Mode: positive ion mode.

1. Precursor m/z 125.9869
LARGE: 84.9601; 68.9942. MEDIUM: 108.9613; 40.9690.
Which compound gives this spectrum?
Reads as inorganic or metal-containing ion. A better scan would help confirm this. Retention 192 s.

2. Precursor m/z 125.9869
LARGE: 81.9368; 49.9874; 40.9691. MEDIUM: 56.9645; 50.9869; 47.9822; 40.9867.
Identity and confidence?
Reads as inorganic or metal-containing ion. Retention 192 s.

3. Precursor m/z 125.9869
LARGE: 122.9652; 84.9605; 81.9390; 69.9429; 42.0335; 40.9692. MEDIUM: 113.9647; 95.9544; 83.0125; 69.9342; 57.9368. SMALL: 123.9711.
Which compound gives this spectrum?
Reads as inorganic or metal-containing ion. A better scan would help confirm this. Retention 194 s.

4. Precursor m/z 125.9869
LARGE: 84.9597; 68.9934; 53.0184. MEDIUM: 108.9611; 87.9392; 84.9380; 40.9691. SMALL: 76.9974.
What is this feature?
Reads as inorganic or metal-containing ion. A better scan would help confirm this. Retention 196 s.

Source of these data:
Organism: Penicillium phoeniceum
Acquired on: 6545 Q-TOF LC/MS
Strain: CBS 249.31
Extract: diluted in acetonitrile
Genotype: wild type
Medium: CY90
Time: 11 days
Study: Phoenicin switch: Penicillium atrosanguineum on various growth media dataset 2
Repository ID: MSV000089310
